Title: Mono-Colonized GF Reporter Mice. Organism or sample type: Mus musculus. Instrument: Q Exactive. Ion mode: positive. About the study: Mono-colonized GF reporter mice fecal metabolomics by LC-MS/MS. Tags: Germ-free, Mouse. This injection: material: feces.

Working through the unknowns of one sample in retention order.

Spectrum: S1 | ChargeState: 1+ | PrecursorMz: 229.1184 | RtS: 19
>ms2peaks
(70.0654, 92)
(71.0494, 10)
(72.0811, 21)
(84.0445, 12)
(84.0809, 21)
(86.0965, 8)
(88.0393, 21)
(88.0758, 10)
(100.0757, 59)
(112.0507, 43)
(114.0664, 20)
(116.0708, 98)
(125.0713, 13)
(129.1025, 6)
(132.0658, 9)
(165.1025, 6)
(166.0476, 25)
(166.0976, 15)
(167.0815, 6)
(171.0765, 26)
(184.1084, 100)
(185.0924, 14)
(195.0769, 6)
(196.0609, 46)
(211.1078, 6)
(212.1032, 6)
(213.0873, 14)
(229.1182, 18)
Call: Ion formula C10H17N2O4+; adduct and structure open. Confidence 1.00.
Peak assignments: 70.0654 = C4H8N+; 71.0494 = C4H7O+; 72.0811 = C4H10N+; 84.0445 = C4H6NO+; 84.0809 = C5H10N+; 86.0965 = C5H12N+; 88.0393 = C3H6NO2+; 88.0758 = C4H10NO+; 100.0757 = C5H10NO+; 116.0708 = C5H10NO2+; 125.0713 = C6H9N2O+; 129.1025 = C6H13N2O+; 132.0658 = C5H10NO3+ loss of C5H7NO; 165.1025 = C9H13N2O+ loss of CH2O2 + H2O; 167.0815 = C8H11N2O2+ loss of C2H6O2; 171.0765 = C7H11N2O3+ loss of C3H6O; 185.0924 = C8H13N2O3+ loss of C2H4O; 195.0769 = C9H11N2O3+ loss of CH6O; 211.1078 = C10H15N2O3+ loss of H2O; 213.0873 = C9H13N2O4+ loss of CH4; 229.1182 = C10H17N2O4+ (precursor)

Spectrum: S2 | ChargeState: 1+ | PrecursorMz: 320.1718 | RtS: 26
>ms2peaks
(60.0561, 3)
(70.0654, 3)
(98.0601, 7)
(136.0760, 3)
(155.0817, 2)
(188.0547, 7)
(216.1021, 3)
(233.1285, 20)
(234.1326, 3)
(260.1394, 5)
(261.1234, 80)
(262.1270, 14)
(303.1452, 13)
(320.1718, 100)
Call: Tentatively N=C(N)NCCCC1NC(=O)C(Cc2ccc(O)cc2)NC1=O or a related isomer (C15H21N5O3, [M+H]+). Confidence 0.66.
Peak assignments: 98.0601 = C5H8NO+; 136.0760 = C8H10NO+; 216.1021 = C13H14NO2+; 233.1285 = C13H17N2O2+ loss of C2H5N3O; 260.1394 = C14H18N3O2+ loss of CH4N2O; 261.1234 = C14H17N2O3+ loss of CH5N3; 303.1452 = C15H19N4O3+ loss of NH3; 320.1718 = C15H22N5O3+ (precursor)
Candidates for C15H21N5O3 [M+H]+, with the chance of each: N=C(N)NCCCC1NC(=O)C(Cc2ccc(O)cc2)NC1=O: 0.66; none of these: 0.34

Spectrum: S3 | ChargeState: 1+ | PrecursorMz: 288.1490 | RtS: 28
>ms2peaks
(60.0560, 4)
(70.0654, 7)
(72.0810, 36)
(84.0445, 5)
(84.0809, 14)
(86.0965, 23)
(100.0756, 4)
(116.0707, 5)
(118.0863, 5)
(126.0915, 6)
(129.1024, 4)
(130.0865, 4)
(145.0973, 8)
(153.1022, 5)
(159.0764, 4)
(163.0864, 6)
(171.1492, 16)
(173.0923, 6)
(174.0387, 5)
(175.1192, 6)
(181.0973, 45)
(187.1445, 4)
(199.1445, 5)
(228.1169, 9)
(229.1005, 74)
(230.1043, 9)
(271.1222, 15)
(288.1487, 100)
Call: Ion C11H22N5O2S+, likely [M+H]+ of C11H21N5O2S; structure open. Confidence 0.87.
Peak assignments: 70.0654 = C4H8N+; 72.0810 = C4H10N+; 84.0445 = C4H6NO+; 84.0809 = C5H10N+; 86.0965 = C5H12N+; 100.0756 = C5H10NO+; 116.0707 = C5H10NO2+; 118.0863 = C5H12NO2+; 126.0915 = C7H12NO+; 129.1024 = C6H13N2O+; 130.0865 = C6H12NO2+; 145.0973 = C6H13N2O2+; 153.1022 = C8H13N2O+; 163.0864 = C9H11N2O+; 171.1492 = C9H19N2O+; 175.1192 = C6H15N4O2+; 181.0973 = C9H13N2O2+; 187.1445 = C9H19N2O2+; 199.1445 = C10H19N2O2+ loss of CH3N3S; 228.1169 = C10H18N3OS+ loss of CH4N2O; 229.1005 = C10H17N2O2S+ loss of CH5N3; 271.1222 = C11H19N4O2S+ loss of NH3; 288.1487 = C11H22N5O2S+ (precursor)
Candidates for C11H21N5O2S [M+H]+, with the chance of each: CSCCC1NC(=O)C(CCCNC(=N)N)NC1=O (in silico): 0.19; none of these: 0.81

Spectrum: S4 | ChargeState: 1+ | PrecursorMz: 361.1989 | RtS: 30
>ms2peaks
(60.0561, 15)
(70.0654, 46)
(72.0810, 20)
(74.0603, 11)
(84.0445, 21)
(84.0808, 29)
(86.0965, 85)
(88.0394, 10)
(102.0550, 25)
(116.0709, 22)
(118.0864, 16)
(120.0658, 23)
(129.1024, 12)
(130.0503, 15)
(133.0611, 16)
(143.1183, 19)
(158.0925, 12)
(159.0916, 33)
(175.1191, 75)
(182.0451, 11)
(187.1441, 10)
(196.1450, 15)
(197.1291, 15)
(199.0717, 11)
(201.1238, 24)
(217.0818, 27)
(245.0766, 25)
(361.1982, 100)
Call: Low-mass fragments fit 159.0916 C10H11N2+, 158.0925 C6H12N3O2+, 143.1183 C7H15N2O+, 130.0503 C5H8NO3+, 129.1024 C6H13N2O+, 120.0658 C4H10NO3+, 118.0864 C5H12NO2+, 116.0709 C5H10NO2+, 102.0550 C4H8NO2+, 88.0394 C3H6NO2+, 86.0965 C5H12N+, 84.0808 C5H10N+, 84.0445 C4H6NO+, 74.0603 C3H8NO+, 72.0810 C4H10N+, 70.0654 C4H8N+. Possible markers: 159.0916 (tryptophan immonium), 86.0965 (leucine or isoleucine immonium), 84.0808 (lysine or pipecolate immonium). Tentative formulas, best first: C17H25N6O3+ (90% of fragment height). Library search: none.

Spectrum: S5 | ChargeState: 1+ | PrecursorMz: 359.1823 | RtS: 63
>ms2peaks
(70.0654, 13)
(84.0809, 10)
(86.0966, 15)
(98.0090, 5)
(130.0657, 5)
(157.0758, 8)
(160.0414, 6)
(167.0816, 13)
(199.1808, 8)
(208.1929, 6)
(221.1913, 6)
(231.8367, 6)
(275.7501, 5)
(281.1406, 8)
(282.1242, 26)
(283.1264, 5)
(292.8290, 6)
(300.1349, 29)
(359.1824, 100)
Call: Low-mass fragments fit 167.0816 C8H11N2O2+, 157.0758 C10H9N2+, 130.0657 C9H8N+, 86.0966 C5H12N+, 84.0809 C5H10N+, 70.0654 C4H8N+. Possible markers: 130.0657 (indole methylene), 86.0966 (leucine or isoleucine immonium), 84.0809 (lysine or pipecolate immonium). Formula: undetermined. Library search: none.

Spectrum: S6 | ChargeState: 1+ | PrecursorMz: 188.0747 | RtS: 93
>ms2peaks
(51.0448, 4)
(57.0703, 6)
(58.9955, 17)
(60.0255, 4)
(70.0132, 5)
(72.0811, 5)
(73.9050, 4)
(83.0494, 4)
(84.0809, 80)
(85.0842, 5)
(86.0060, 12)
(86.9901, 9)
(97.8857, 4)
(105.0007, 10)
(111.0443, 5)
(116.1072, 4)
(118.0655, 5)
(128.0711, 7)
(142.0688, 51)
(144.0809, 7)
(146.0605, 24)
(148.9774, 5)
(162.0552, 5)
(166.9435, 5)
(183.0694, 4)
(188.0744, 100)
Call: Ion C8H14NO2S+, likely [M+H]+ of C8H13NO2S; structure open. Confidence 0.87.
Peak assignments: 57.0703 = C4H9+; 58.9955 = C2H3S+; 72.0811 = C4H10N+; 83.0494 = C5H7O+; 84.0809 = C5H10N+; 86.0060 = C3H4NS+; 86.9901 = C3H3OS+; 105.0007 = C3H5O2S+ loss of C5H9N; 111.0443 = C6H7O2+ loss of C2H7NS; 116.1072 = C6H14NO+ loss of C2OS; 118.0655 = C8H8N+ loss of H6O2S; 128.0711 = C6H10NO2+ loss of C2H4S; 142.0688 = C7H12NS+ loss of CH2O2; 188.0744 = C8H14NO2S+ (precursor)

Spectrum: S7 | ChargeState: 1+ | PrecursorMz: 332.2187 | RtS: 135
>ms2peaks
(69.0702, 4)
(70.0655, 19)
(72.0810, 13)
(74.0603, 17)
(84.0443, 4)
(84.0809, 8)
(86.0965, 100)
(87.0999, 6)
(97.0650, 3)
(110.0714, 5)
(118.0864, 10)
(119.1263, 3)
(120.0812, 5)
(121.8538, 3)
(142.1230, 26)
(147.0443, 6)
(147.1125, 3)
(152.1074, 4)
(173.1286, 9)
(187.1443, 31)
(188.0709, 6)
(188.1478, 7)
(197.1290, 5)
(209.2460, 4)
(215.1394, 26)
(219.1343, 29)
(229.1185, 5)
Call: Tentatively Ile-Thr-Val, CCC(C)C(N)C(=O)NC(C(=O)NC(C(=O)O)C(C)C)C(C)O or a related isomer (C15H29N3O5, [M+H]+). Confidence 0.52.
Peak assignments: 70.0655 = C4H8N+; 72.0810 = C4H10N+; 74.0603 = C3H8NO+; 84.0809 = C5H10N+; 86.0965 = C5H12N+; 110.0714 = C5H8N3+; 118.0864 = C5H12NO2+; 120.0812 = C8H10N+; 142.1230 = C8H16NO+; 147.0443 = C9H7O2+; 152.1074 = C9H14NO+; 173.1286 = C8H17N2O2+; 187.1443 = C9H19N2O2+; 197.1290 = C10H17N2O2+; 215.1394 = C10H19N2O3+; 219.1343 = C9H19N2O4+; 229.1185 = C10H17N2O4+
Candidates for C15H29N3O5 [M+H]+, with the chance of each: Ile-Thr-Val, CCC(C)C(N)C(=O)NC(C(=O)NC(C(=O)O)C(C)C)C(C)O: 0.41; Leu-Thr-Val, CC(C)CC(N)C(=O)NC(C(=O)NC(C(=O)O)C(C)C)C(C)O: 0.07; none of these: 0.52

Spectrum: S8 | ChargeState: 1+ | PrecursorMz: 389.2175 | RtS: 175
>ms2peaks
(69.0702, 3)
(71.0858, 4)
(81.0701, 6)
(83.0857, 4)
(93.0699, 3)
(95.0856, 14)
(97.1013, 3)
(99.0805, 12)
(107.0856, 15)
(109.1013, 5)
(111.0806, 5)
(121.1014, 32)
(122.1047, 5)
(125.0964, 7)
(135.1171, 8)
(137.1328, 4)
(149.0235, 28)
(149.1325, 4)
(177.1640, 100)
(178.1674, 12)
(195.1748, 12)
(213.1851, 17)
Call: Ion C19H33O8+, likely [M+H]+ of C19H32O8; structure open. Confidence 0.85.
Peak assignments: 71.0858 = C5H11+; 81.0701 = C6H9+; 95.0856 = C7H11+; 99.0805 = C6H11O+; 107.0856 = C8H11+; 109.1013 = C8H13+; 111.0806 = C7H11O+; 121.1014 = C9H13+; 125.0964 = C8H13O+; 135.1171 = C10H15+; 137.1328 = C10H17+; 149.0235 = C8H5O3+; 149.1325 = C11H17+; 177.1640 = C13H21+; 195.1748 = C13H23O+; 213.1851 = C13H25O2+

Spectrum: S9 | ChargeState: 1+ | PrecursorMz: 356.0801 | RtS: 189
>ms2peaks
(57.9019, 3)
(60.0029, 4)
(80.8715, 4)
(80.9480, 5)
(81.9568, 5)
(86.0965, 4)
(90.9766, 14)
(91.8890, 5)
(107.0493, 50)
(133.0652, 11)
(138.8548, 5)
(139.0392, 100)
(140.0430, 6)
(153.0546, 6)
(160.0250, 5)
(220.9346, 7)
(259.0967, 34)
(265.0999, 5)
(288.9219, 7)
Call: Tentative formulas, best first: C15H18NO7S+ (53% of fragment height). Assuming C15H18NO7S+: assigned ions: 259.0967 C15H15O4+, 160.0250 C5H6NO5+, 153.0546 C8H9O3+, 139.0392 C7H7O3+, 133.0652 C9H9O+, 107.0493 C7H7O+, 86.0965 C5H12N+. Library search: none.

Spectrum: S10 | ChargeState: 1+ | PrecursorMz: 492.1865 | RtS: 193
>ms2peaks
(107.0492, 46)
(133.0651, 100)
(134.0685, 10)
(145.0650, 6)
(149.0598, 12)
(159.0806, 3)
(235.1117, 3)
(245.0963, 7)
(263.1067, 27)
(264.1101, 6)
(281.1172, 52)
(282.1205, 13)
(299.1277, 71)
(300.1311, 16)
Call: Tentatively Enterolactone 3''-glucuronide, O=C1OCC(Cc2cccc(OC3OC(C(=O)O)C(O)C(O)C3O)c2)C1Cc1cccc(O)c1 or a related isomer (C24H26O10, [M+NH4]+). Confidence 0.52.
Peak assignments: 107.0492 = C7H7O+; 133.0651 = C9H9O+; 145.0650 = C10H9O+; 149.0598 = C9H9O2+; 245.0963 = C18H13O+; 263.1067 = C18H15O2+; 281.1172 = C18H17O3+; 299.1277 = C18H19O4+
Candidates for C24H26O10 [M+NH4]+, with the chance of each: Enterolactone 3''-glucuronide, O=C1OCC(Cc2cccc(OC3OC(C(=O)O)C(O)C(O)C3O)c2)C1Cc1cccc(O)c1: 0.26; Enterolactone 3'-glucuronide, O=C1OCC(Cc2cccc(O)c2)C1Cc1cccc(OC2OC(C(=O)O)C(O)C(O)C2O)c1: 0.24; none of these: 0.50

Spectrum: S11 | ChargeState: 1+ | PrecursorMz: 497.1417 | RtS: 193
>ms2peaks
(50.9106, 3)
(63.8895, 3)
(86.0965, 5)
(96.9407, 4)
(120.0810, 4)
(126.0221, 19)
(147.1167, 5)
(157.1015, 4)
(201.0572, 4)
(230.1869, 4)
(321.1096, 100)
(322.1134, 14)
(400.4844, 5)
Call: Tentatively Enterolactone 3''-glucuronide, O=C1OCC(Cc2cccc(OC3OC(C(=O)O)C(O)C(O)C3O)c2)C1Cc1cccc(O)c1 or a related isomer (C24H26O10, [M+Na]+). Class: Lignan glycosides. Another ion of the same compound would help confirm this. Confidence 0.51.
Peak assignments: 147.1167 = C11H15+; 157.1015 = C12H13+; 321.1096 = C18H18NaO4+

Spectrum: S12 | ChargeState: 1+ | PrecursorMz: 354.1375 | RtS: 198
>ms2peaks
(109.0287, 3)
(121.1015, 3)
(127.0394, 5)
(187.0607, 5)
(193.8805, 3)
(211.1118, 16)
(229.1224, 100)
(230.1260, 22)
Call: Ion formula probably C17H24NO5S+. Confidence 0.57.
Peak assignments: 127.0394 = C6H7O3+; 187.0607 = C8H11O5+; 211.1118 = C15H15O+; 229.1224 = C15H17O2+

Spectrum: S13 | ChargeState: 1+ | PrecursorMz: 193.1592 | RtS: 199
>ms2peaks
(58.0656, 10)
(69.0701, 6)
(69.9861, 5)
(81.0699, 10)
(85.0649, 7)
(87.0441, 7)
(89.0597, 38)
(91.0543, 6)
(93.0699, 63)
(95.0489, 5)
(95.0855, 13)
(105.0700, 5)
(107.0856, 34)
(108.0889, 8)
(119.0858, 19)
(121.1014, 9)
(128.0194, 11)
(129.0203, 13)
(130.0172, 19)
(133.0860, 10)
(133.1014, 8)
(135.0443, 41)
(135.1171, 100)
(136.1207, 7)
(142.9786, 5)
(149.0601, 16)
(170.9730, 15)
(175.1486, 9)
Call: Ion C13H21O+, likely [M+H]+ of C13H20O; structure open. Confidence 0.71.
Peak assignments: 69.0701 = C5H9+; 81.0699 = C6H9+; 85.0649 = C5H9O+; 91.0543 = C7H7+; 93.0699 = C7H9+; 95.0489 = C6H7O+ loss of C7H14; 95.0855 = C7H11+ loss of C6H10O; 105.0700 = C8H9+ loss of C5H12O; 107.0856 = C8H11+ loss of C5H10O; 119.0858 = C9H11+ loss of C4H10O; 121.1014 = C9H13+ loss of C4H8O; 133.1014 = C10H13+ loss of C3H8O; 135.1171 = C10H15+ loss of C3H6O; 175.1486 = C13H19+ loss of H2O
Candidates for C13H20O [M+H]+, with the chance of each: Ionone, CC(=O)C=CC1C(C)=CCCC1(C)C: 0.25; pseudoionone, CC(=O)C=CC=C(C)CCC=C(C)C: 0.04; none of these: 0.71

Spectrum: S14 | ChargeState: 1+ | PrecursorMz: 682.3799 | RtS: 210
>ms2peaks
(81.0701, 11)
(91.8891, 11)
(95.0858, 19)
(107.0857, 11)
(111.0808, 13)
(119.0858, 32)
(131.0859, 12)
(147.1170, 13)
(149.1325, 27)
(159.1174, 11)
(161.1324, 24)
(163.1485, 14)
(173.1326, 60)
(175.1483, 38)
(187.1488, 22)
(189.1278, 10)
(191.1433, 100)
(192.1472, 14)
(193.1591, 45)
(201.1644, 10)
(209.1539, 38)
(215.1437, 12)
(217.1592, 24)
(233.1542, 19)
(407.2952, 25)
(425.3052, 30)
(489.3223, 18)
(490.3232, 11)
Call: Ion C35H56NO12+, likely [M+NH4]+ of C35H52O12; structure open. Confidence 0.71.
Peak assignments: 81.0701 = C6H9+; 95.0858 = C7H11+; 107.0857 = C8H11+; 111.0808 = C7H11O+; 119.0858 = C9H11+; 131.0859 = C10H11+; 147.1170 = C11H15+; 149.1325 = C11H17+; 159.1174 = C12H15+; 161.1324 = C12H17+; 163.1485 = C12H19+; 173.1326 = C13H17+; 175.1483 = C13H19+; 187.1488 = C14H19+; 189.1278 = C13H17O+; 191.1433 = C13H19O+; 193.1591 = C13H21O+; 201.1644 = C15H21+; 209.1539 = C13H21O2+; 215.1437 = C15H19O+; 217.1592 = C15H21O+; 233.1542 = C15H21O2+; 407.2952 = C28H39O2+; 425.3052 = C28H41O3+; 489.3223 = C29H45O6+

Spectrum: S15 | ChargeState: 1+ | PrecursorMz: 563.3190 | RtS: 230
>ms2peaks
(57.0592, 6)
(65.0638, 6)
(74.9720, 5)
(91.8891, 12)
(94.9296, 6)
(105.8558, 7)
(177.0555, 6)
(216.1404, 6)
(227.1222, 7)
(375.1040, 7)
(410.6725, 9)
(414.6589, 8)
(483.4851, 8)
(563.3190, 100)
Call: Ion formula probably C29H48NaO9+. Another ion of the same compound would help confirm this.

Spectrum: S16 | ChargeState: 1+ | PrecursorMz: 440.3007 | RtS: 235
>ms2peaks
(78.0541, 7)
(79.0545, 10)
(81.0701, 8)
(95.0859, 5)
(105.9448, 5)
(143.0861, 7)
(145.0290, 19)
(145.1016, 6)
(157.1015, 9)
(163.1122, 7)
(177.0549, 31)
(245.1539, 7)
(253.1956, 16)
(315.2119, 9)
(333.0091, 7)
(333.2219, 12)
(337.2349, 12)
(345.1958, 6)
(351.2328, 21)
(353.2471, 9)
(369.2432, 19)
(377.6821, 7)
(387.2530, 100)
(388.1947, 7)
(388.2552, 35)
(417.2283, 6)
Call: Ion C24H42NO6+, likely [M+NH4]+ of C24H38O6; structure open. Confidence 0.76.
Peak assignments: 79.0545 = C6H7+; 81.0701 = C6H9+; 95.0859 = C7H11+; 143.0861 = C11H11+; 145.0290 = C9H5O2+; 145.1016 = C11H13+; 157.1015 = C12H13+; 163.1122 = C11H15O+; 177.0549 = C10H9O3+; 351.2328 = C24H31O2+ loss of H11NO4; 369.2432 = C24H33O3+ loss of H9NO3; 387.2530 = C24H35O4+ loss of 2 H2O + NH3
Candidates for C24H38O6 [M+NH4]+, with the chance of each: CC(CCC(=O)O)C1CCC2C3C(O)CC4CC(O)CCC4(C)C3(O)CC(=O)C12C: 0.05; CC(CCC(=O)O)C1CCC2C3C(O)CC4CC(O)CCC4(C)C3C(=O)C(O)C12C: 0.05; CC(CCC(=O)O)C1CCC2C3C(O)CC4CC(O)CCC4(C)C3C(O)C(=O)C12C: 0.04; none of these: 0.86

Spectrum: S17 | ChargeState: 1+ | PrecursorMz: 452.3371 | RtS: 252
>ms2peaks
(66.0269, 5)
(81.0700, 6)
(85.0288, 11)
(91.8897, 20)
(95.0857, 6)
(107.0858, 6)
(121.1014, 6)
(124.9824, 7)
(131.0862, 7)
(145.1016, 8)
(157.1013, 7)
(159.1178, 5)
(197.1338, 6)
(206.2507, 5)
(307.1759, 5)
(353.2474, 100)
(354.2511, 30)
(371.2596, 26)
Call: Low-mass fragments fit 157.1013 C12H13+, 145.1016 C11H13+, 131.0862 C10H11+, 121.1014 C9H13+, 107.0858 C8H11+, 95.0857 C7H11+, 85.0288 C4H5O2+, 81.0700 C6H9+. Formula: undetermined. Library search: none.

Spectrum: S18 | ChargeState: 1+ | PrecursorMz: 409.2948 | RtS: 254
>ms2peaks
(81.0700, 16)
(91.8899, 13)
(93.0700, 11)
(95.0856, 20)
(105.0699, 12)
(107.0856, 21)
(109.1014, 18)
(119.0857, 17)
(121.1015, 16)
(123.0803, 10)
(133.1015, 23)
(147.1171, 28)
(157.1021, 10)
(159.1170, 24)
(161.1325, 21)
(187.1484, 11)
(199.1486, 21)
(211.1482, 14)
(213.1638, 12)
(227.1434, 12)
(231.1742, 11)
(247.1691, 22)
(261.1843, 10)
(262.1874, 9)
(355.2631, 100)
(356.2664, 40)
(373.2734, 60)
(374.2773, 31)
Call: [M+H]+ of C24H40O5; probably cholic acid, CC(CCC(=O)O)C1CCC2C3C(O)CC4CC(O)CCC4(C)C3CC(O)C12C or a near isomer. Class: Steroids and steroid derivatives. Confidence 0.73.
Peak assignments: 81.0700 = C6H9+; 93.0700 = C7H9+; 95.0856 = C7H11+; 105.0699 = C8H9+; 107.0856 = C8H11+; 109.1014 = C8H13+; 119.0857 = C9H11+; 121.1015 = C9H13+; 123.0803 = C8H11O+; 133.1015 = C10H13+; 147.1171 = C11H15+; 157.1021 = C12H13+; 159.1170 = C12H15+; 161.1325 = C12H17+; 187.1484 = C14H19+; 199.1486 = C15H19+; 211.1482 = C16H19+; 213.1638 = C16H21+; 231.1742 = C16H23O+; 247.1691 = C16H23O2+; 261.1843 = C17H25O2+; 355.2631 = C24H35O2+ loss of 3 H2O; 373.2734 = C24H37O3+ loss of 2 H2O
Candidates for C24H40O5 [M+H]+, with the chance of each: 3a,4b,12a-Trihydroxy-5b-cholanoic acid, CC(CCC(=O)O)C1CCC2C3CCC4C(O)C(O)CCC4(C)C3CC(O)C12C: 0.07; 3alpha,11beta,12beta-Trihydroxy-5beta-cholan-24-oic Acid, CC(CCC(=O)O)C1CCC2C3CCC4CC(O)CCC4(C)C3C(O)C(O)C12C: 0.06; cholic acid, CC(CCC(=O)O)C1CCC2C3C(O)CC4CC(O)CCC4(C)C3CC(O)C12C: 0.06; 3beta,5alpha,6beta-Trihydroxycholan-24-oic Acid, CC(CCC(=O)O)C1CCC2C3CC(O)C4(O)CC(O)CCC4(C)C3CCC12C: 0.05; CC(CCC(=O)O)C1CCC2C3CCC4(O)CC(O)CCC4(C)C3CC(O)C12C: 0.05; none of these: 0.71

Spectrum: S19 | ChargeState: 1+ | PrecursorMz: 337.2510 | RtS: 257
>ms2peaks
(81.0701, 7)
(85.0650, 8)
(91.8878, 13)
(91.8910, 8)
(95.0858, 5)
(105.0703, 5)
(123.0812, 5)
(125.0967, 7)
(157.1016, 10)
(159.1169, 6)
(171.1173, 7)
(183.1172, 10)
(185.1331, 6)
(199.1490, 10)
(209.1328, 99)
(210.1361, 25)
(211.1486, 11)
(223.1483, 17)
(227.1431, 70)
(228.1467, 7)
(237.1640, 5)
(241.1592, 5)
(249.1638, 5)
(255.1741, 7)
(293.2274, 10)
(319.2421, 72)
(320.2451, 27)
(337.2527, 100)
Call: Low-mass fragments fit 171.1173 C13H15+, 159.1169 C12H15+, 157.1016 C12H13+, 125.0967 C8H13O+, 105.0703 C8H9+, 95.0858 C7H11+, 85.0650 C5H9O+, 81.0701 C6H9+. Formula: undetermined. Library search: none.

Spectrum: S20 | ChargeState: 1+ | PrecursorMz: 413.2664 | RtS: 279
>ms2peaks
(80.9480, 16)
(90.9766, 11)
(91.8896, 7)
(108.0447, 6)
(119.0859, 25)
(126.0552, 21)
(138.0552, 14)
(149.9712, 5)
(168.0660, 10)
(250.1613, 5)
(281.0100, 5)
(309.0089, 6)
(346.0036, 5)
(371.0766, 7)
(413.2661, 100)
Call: Ion formula C24H38NaO4+; adduct and structure open. Another ion of the same compound would help confirm this.

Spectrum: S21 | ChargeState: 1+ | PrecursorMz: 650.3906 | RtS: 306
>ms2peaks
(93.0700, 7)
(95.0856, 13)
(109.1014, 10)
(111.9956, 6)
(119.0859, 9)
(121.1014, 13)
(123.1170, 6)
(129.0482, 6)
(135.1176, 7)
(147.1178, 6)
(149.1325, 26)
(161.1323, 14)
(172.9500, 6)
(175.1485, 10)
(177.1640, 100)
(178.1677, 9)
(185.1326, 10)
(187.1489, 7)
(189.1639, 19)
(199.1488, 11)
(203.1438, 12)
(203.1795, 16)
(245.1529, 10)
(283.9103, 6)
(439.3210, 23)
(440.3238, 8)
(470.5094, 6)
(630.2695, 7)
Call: Ion C35H56NO10+, likely [M+NH4]+ of C35H52O10; structure open. Confidence 0.88.
Peak assignments: 93.0700 = C7H9+; 95.0856 = C7H11+; 109.1014 = C8H13+; 119.0859 = C9H11+; 121.1014 = C9H13+; 123.1170 = C9H15+; 135.1176 = C10H15+; 147.1178 = C11H15+; 149.1325 = C11H17+; 161.1323 = C12H17+; 175.1485 = C13H19+; 177.1640 = C13H21+; 185.1326 = C14H17+; 187.1489 = C14H19+; 189.1639 = C14H21+; 199.1488 = C15H19+; 203.1438 = C14H19O+; 203.1795 = C15H23+; 439.3210 = C29H43O3+
